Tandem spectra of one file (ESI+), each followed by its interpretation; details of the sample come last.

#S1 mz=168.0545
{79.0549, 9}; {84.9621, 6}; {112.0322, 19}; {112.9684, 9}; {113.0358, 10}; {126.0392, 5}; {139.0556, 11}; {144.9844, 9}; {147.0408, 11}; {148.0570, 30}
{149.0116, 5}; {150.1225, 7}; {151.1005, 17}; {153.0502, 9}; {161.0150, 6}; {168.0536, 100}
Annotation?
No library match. Formula: undetermined. Elutes at 2.2 min.

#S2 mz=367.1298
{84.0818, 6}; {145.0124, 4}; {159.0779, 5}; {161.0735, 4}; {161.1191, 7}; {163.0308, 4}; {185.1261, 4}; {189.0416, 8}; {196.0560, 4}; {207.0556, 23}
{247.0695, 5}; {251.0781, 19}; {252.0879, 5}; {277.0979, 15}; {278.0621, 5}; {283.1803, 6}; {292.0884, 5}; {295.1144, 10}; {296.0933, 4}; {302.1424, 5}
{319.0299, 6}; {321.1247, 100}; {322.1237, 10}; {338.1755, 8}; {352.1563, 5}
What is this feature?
Tentative composition C20H19N2O5+. A better scan would help confirm this. Confidence 0.81. Elutes at 2.2 min.

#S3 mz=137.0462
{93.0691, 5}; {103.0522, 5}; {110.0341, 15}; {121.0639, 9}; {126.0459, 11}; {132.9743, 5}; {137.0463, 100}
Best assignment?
Tentatively Allopurinol, Oc1ncnc2n[nH]cc12 (C5H4N4O, [M+H]+). Elutes at 0.5 min.

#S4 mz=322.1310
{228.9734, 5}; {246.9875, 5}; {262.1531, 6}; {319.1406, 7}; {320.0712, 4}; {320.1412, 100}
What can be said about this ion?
Tentative composition C17H16N5O2+. A better scan would help confirm this. Much of the strong signal is not assigned to this ion. Elutes at 2.2 min.

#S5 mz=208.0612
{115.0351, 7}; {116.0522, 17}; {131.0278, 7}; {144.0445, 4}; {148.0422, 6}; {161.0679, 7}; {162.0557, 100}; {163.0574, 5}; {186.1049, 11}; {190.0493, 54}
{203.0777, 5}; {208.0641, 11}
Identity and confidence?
The ion is C10H10NO4+. A better scan would help confirm this. Elutes at 2.1 min.

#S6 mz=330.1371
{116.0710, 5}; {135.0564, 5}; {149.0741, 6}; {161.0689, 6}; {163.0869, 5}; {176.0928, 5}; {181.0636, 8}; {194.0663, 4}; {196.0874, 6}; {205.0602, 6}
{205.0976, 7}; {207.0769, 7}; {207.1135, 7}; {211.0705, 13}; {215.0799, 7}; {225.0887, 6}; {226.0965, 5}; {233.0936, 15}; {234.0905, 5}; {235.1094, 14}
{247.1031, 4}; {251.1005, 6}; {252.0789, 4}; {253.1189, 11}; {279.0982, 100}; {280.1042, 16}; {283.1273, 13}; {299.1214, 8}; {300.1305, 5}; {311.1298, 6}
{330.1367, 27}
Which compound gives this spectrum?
Likely calcium adduct ion: CaC9H28N3O5S+. Confidence 0.58. Elutes at 2.3 min.

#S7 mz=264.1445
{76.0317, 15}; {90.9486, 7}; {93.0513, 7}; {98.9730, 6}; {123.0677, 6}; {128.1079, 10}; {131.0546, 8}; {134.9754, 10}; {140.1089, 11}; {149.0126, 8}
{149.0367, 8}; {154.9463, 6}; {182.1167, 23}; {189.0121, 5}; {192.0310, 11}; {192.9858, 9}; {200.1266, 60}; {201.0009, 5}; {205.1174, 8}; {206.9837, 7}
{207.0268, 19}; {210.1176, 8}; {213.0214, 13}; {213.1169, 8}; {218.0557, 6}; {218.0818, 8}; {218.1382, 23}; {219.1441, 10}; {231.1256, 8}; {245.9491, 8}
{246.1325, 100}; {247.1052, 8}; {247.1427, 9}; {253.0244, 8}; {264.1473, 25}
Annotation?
Tentative composition C11H22NO6+. Class: Carboxylic acids and derivatives. Confidence 0.82. Elutes at 0.5 min.

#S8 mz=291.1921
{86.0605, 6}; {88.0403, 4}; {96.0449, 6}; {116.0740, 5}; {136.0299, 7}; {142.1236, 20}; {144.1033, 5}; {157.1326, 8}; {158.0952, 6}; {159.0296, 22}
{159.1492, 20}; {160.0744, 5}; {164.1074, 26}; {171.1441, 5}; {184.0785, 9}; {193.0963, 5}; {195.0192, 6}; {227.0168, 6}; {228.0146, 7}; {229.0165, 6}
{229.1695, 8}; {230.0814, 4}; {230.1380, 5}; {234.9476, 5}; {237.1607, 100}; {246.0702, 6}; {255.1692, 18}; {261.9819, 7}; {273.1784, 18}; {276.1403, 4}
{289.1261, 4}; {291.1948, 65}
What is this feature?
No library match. Tentative formulas, best first: C13H27N2O5+ (52% of fragment height). The first would be C13H26N2O5 as [M+H]+. Mass differences fit 3 H2O to 237.1607, C5H8O4 to 159.1492. By mass alone: 159.1492 C8H19N2O+, 86.0605 C4H8NO+. Elutes at 0.5 min.

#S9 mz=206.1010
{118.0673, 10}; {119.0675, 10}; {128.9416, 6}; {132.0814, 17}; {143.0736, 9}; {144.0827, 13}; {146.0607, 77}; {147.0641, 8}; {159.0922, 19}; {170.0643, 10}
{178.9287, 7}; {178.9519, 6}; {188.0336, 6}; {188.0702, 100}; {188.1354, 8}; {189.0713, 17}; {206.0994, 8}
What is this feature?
Likely Tryptophan, NC(Cc1c[nH]c2ccccc12)C(=O)O (C11H12N2O2, [M+H]+). Class: Indoles and derivatives. What was isolated is the M+1 isotope of that ion. Confidence 0.73. Elutes at 1.7 min.

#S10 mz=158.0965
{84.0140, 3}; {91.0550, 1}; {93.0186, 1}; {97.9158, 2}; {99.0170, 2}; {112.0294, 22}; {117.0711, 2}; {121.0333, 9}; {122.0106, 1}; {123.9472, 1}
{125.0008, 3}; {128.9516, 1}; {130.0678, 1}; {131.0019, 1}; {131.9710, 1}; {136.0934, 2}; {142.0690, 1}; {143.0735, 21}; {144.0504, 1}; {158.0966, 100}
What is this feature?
Tentative composition C11H12N+. May be an in-source fragment. Elutes at 2.3 min.

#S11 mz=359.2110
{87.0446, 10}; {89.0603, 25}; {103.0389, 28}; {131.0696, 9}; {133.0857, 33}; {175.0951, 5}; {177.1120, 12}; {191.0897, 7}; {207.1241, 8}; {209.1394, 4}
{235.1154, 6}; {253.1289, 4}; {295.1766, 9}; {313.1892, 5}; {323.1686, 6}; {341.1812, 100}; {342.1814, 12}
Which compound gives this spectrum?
Likely magnesium adduct ion: MgC17H35O4S+. Confidence 0.81. Elutes at 2.4 min.

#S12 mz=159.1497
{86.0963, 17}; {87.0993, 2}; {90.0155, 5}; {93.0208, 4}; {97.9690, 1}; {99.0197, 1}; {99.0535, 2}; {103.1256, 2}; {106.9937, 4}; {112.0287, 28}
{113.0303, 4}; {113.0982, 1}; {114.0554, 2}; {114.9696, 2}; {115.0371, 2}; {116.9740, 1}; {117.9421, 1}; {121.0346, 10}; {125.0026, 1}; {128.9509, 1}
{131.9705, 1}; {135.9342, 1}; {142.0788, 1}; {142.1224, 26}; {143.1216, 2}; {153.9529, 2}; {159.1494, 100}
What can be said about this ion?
The ion is C8H19N2O+. A better scan would help confirm this. Elutes at 0.5 min.

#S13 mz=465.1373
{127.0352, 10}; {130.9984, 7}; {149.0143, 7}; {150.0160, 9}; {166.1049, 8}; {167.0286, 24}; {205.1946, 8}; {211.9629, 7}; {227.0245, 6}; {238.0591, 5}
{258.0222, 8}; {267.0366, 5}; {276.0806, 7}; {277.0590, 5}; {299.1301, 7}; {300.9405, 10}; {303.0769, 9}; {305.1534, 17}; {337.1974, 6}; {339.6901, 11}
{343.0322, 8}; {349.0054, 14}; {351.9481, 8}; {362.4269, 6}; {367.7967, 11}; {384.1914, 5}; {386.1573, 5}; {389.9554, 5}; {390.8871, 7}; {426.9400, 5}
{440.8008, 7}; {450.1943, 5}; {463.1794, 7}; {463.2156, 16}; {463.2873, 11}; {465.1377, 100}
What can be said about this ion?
Tentative composition C20H26NaO11+. A better scan would help confirm this. Elutes at 2.2 min.

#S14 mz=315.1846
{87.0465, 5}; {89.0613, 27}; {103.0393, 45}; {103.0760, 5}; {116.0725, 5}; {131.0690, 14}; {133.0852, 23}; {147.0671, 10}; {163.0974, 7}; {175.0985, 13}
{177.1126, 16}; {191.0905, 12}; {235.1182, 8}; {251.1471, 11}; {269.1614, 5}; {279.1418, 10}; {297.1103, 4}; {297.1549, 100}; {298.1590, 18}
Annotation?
Likely magnesium adduct ion: MgC15H31O3S+. Confidence 0.50. Elutes at 2.2 min.

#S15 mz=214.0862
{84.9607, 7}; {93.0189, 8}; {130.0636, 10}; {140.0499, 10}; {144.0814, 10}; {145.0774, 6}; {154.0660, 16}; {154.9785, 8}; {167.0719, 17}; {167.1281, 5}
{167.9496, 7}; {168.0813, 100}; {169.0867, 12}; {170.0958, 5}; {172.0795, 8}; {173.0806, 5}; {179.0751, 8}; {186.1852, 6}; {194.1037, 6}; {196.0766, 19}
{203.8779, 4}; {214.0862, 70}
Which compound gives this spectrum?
The ion is C13H12NO2+. A better scan would help confirm this. Confidence 0.96. Elutes at 2.2 min.

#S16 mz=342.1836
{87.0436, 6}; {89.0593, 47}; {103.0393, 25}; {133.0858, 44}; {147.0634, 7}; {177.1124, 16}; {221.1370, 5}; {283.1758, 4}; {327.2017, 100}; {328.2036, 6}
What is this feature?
Likely magnesium adduct ion: MgC18H28N3S+. Confidence 0.64. Elutes at 2.4 min.

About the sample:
Species: Homo sapiens
Instrument: maXis impact HD
Sample: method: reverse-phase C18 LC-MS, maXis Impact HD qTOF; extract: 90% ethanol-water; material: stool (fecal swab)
Study: American Gut Phase 1 - Metabolomics
